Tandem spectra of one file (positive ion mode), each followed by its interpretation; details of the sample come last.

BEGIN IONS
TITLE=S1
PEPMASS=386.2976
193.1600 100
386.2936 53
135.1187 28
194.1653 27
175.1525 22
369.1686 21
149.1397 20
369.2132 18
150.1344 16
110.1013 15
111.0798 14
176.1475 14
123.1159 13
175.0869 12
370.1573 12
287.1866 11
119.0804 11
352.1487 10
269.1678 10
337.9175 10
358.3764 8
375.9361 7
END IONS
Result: By mass alone: 149.1397 C5H17N4O+, 119.0804 C4H11N2O2+. Eluted at 6.0 min.

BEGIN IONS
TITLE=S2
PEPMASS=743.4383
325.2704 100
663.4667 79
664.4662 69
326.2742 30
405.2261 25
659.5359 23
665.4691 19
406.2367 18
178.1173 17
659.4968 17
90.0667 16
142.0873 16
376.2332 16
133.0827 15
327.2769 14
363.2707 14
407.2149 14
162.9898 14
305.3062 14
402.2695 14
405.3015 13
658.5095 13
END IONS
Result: Mass differences fit HPO3 to 663.4667. By mass alone: 142.0873 C7H12NO2+. Eluted at 6.6 min.

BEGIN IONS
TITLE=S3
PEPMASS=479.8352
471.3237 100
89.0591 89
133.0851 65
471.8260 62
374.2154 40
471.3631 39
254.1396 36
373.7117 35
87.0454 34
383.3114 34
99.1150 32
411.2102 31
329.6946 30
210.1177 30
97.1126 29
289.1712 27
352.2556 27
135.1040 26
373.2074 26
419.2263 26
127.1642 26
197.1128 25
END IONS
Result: By mass alone: 89.0591 C4H9O2+, 87.0454 C4H7O2+. Commonly read as 89.0591 (polyethylene glycol unit), though other structures fit. Eluted at 7.4 min.

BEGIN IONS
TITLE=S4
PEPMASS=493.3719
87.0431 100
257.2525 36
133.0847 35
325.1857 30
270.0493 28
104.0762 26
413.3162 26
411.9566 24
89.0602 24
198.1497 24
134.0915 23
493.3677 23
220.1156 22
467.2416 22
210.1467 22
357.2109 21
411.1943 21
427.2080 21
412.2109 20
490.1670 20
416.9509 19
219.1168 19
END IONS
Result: By mass alone: 89.0602 C4H9O2+, 87.0431 C4H7O2+. Commonly read as 89.0602 (polyethylene glycol unit), though other structures fit. Eluted at 7.5 min.

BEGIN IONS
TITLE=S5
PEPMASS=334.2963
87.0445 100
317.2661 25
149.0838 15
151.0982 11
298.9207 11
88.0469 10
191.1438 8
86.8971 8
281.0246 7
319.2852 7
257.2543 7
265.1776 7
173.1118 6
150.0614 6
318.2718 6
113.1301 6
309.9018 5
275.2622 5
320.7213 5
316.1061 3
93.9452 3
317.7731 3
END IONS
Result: Ranked ion formulas (unconfirmed): C18H40NO4+ (39% of fragment height). If right, neutral C18H36O4, [M+NH4]+. Under C18H40NO4+: peaks explained: 317.2661 C18H37O4+, 87.0445 C4H7O2+. Eluted at 7.8 min.

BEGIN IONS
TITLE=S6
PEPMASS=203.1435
129.0700 100 C10H9+
203.1442 98 precursor
147.0805 40 C10H11O+
130.0734 23
185.1357 17
91.0533 17 C7H7+
117.0700 15 C9H9+
105.0339 14 C7H5O+
131.0872 12
159.1246 12
115.0539 10 C9H7+
143.0840 9 C11H11+
171.0828 8
144.0887 7
133.0631 7
131.0494 7 C9H7O+
149.0888 7
81.0786 6
160.0715 6
162.0976 6
95.0874 6
184.1452 6
END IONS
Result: C14H19O+; most likely C14H18O as [M+H]+. No structure assigned. Eluted at 6.5 min.
Ranked candidates for C14H18O [M+H]+: Jasminaldehyde, CCCCCC(C=O)=Cc1ccccc1 0.23 | 2-methyl-7-phenylhepta-1,6-dien-3-ol, C=C(C)C(O)CCC=Cc1ccccc1 0.04 | 3-tert-butyl-3,4-dihydro-2H-naphthalen-1-one, CC(C)(C)C1CC(=O)c2ccccc2C1 0.03 | none of these 0.70

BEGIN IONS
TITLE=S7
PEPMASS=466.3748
466.3744 100 precursor
87.0447 72 C4H7O2+
449.3485 21 C24H49O7+
281.1605 9 C12H25O7+
133.0869 8
411.2131 5
450.3465 5
257.2478 4 C16H33O2+
103.0758 4 C5H11O2+
213.2178 4
88.0467 3
301.2748 3 C18H37O3+
113.1345 3
339.2498 3
258.2538 3
158.0709 3
409.1697 3
219.1192 3
385.2957 3
449.2837 3
89.0734 3
131.0678 3
END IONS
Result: Ion formula probably C24H52NO7+. The call may need more than this one scan. Eluted at 7.6 min.

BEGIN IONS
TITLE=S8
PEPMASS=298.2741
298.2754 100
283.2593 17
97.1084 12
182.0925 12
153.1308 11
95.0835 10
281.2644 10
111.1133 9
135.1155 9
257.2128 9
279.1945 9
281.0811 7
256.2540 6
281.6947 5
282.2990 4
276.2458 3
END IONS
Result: Ion formula probably C18H36NO2+. Eluted at 6.5 min.

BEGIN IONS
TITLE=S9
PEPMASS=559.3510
479.3938 100 C26H55O7+
480.3960 22
283.1731 14
133.0875 11
177.1109 10 C8H17O4+
329.3075 7 C20H41O3+
497.4010 7
89.0602 6 C4H9O2+
285.2813 5
481.4108 5
439.3409 3
197.2261 3
391.3441 3
286.2853 3
117.0913 3
284.1781 3
221.1394 2
498.4041 2
479.3207 2
257.0706 2
81.0732 2
347.3046 2
END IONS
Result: [M+H]+ of C26H54O10S; a weak lead is CCCCCCCCCCCCCCOCCOCCOCCOCCOCCOCCOS(=O)(=O)O or something close to it. Eluted at 7.0 min.
Ranked candidates for C26H54O10S [M+H]+: CCCCCCCCCCCCCCOCCOCCOCCOCCOCCOCCOS(=O)(=O)O 0.50 | none of these 0.50

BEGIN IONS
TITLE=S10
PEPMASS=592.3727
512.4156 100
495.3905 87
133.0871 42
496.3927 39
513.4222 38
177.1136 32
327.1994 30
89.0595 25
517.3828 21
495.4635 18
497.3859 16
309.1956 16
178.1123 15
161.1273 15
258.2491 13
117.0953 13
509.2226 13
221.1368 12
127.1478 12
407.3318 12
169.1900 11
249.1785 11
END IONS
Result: Ion formula probably C26H58NO11S+. This ion alone may not settle the call. Eluted at 6.3 min.

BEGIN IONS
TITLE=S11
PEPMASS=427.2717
151.0965 100 C6H15O4+
347.3154 98 C20H43O4+
348.3192 42
133.0852 32 C6H13O3+
324.3289 20
89.0598 13 C4H9O2+
107.0686 12
152.1008 9
197.2306 9
142.9386 8
285.2777 8 C18H37O2+
141.1675 7
87.0435 6 C4H7O2+
127.1507 6
99.1190 6
284.2665 6
85.1124 5
86.1039 5
310.8860 5
291.2947 5
153.1013 5
242.0435 4
END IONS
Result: [M+H]+ of C20H42O7S; a weak lead is 2-[2-(2-tetradecoxyethoxy)ethoxy]ethyl hydrogen sulfate, CCCCCCCCCCCCCCOCCOCCOCCOS(=O)(=O)O or something close to it. Class: Organic sulfuric acids and derivatives. Eluted at 6.7 min.
Ranked candidates for C20H42O7S [M+H]+: 2-[2-(2-tetradecoxyethoxy)ethoxy]ethyl hydrogen sulfate, CCCCCCCCCCCCCCOCCOCCOCCOS(=O)(=O)O 0.59 | none of these 0.41

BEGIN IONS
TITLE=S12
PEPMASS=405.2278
325.2714 100 C18H38NaO3+
326.2745 18
405.2244 11 precursor
325.3218 9
103.0625 5
87.0427 5 C4H7O2+
327.2899 4
171.1400 4
324.2699 4
137.0241 4
217.1378 4
388.2547 4
403.2949 4
328.3351 3
402.8239 3
150.0419 3
223.0600 3
328.2810 3
326.3200 3
269.1223 3
185.2043 3
282.2505 3
END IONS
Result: [M+Na]+ of C18H38O6S; probably 2-(2-tetradecoxyethoxy)ethyl hydrogen sulfate, CCCCCCCCCCCCCCOCCOCCOS(=O)(=O)O or a near isomer. This ion alone may not settle the call. Eluted at 6.6 min.

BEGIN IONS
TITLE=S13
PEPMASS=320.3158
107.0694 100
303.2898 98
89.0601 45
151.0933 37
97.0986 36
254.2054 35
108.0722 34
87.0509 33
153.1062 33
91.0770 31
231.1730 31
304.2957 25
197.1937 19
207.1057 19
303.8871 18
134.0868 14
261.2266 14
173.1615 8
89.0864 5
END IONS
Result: Mass differences fit NH3 to 303.2898. By mass alone: 107.0694 C4H11O3+, 89.0601 C4H9O2+. Commonly read as 89.0601 (polyethylene glycol unit), though other structures fit. Eluted at 6.7 min.

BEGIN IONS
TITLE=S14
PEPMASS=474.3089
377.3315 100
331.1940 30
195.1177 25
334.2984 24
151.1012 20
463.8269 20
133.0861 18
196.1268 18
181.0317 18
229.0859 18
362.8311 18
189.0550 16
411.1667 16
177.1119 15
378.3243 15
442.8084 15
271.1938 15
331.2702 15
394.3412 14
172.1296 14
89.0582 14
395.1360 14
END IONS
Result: Ion formula probably C21H48NO8S+. A better scan would help confirm this. Eluted at 6.5 min.

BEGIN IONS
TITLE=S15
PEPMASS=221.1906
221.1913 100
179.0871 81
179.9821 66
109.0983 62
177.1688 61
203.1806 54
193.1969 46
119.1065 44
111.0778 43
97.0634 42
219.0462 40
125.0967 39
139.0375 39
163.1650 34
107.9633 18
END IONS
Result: Ion formula probably C15H25O+. Much of the strong signal is not assigned to this ion. Eluted at 7.4 min.

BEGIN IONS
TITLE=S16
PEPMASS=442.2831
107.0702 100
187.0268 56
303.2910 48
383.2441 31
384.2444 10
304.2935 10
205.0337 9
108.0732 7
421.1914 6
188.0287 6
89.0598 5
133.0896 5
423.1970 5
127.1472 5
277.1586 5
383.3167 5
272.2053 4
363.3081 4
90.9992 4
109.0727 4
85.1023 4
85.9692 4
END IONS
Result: By mass alone: 127.1472 C9H19+, 107.0702 C4H11O3+, 89.0598 C4H9O2+. Eluted at 6.7 min.

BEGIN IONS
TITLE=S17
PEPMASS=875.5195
369.2993 100
449.2537 58
347.3140 14 C20H43O4+
450.2612 13
370.3005 12
348.3214 9
365.3430 7 C24H45O2+
364.3399 7
444.3160 7
386.3534 6
413.3273 6
151.0939 5
338.1079 5
451.2596 5
391.3493 5
392.3513 5
366.3351 5
367.2717 5 C18H39O7+
449.3018 5
349.3190 4
427.2741 4 C20H43O7S+
372.3717 4
END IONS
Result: [2M+Na]+ of C20H42O7S; probably 2-[2-(2-tetradecoxyethoxy)ethoxy]ethyl hydrogen sulfate, CCCCCCCCCCCCCCOCCOCCOCCOS(=O)(=O)O or a near isomer. This ion alone may not settle the call. Eluted at 6.8 min.

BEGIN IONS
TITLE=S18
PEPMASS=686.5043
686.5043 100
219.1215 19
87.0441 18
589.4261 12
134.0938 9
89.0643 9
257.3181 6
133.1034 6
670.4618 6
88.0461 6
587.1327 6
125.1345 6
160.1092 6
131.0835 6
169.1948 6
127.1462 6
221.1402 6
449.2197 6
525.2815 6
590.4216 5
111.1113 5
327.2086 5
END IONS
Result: By mass alone: 169.1948 C12H25+, 87.0441 C4H7O2+. Eluted at 7.4 min.

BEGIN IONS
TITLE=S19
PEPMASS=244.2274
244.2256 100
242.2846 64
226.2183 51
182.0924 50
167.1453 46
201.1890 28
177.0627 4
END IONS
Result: Ion formula probably C14H30NO2+. Eluted at 6.0 min.

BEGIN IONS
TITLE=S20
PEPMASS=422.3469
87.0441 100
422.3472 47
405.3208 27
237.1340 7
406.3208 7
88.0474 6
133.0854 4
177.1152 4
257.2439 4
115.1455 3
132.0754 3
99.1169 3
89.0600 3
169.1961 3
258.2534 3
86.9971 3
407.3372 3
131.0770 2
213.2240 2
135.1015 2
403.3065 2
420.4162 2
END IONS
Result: Mass differences fit NH3 to 405.3208. Ranked ion formulas (unconfirmed): C22H48NO6+ (65% of fragment height). If right, neutral C22H44O6, [M+NH4]+. Under C22H48NO6+: fragments: 405.3208 C22H45O6+, 237.1340 C10H21O6+, 87.0441 C4H7O2+. Eluted at 7.6 min.

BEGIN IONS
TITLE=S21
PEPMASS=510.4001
510.4006 100 precursor
87.0443 52 C4H7O2+
493.3723 11 C26H53O8+
325.1916 7
494.3799 6
97.1014 5 C7H13+
89.0582 5 C4H9O2+
219.1269 5
213.2203 4 C14H29O+
88.0492 4
127.1485 3 C9H19+
259.2607 3 C16H35O2+
131.0683 3
132.9017 3
493.4163 3
191.0146 3
257.2485 3 C16H33O2+
468.0842 3
117.9572 3
366.9441 3
221.1390 2 C10H21O5+
195.0334 2
END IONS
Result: Ion formula probably C26H56NO8+. Eluted at 7.5 min.

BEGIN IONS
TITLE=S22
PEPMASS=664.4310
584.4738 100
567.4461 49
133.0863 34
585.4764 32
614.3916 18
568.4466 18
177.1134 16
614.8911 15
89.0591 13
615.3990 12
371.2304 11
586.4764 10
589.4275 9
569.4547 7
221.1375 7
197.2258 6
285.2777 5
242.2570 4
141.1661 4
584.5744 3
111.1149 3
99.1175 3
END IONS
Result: Ion formula probably C30H66NO12S+. Eluted at 7.2 min.

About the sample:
Species named by the depositors: Homo sapiens
Mass spectrometer: maXis
Material: personal beauty product
Method: UPLC-Q-TOF maXis positive mode
Data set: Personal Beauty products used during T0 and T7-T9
